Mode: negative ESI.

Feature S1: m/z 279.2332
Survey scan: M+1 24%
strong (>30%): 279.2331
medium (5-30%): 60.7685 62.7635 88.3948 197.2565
Best ion formula, uncertain: C18H31O2-. This scan alone may not settle the call. It comes off at 14.8 min. Energy setting: 40.

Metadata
Instrument: Thermo Q Exactive HF hybrid Orbitrap
Study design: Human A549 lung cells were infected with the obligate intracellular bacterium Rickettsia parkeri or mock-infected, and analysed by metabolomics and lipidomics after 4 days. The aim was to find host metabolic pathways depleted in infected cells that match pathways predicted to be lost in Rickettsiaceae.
Run type: blank
Dataset: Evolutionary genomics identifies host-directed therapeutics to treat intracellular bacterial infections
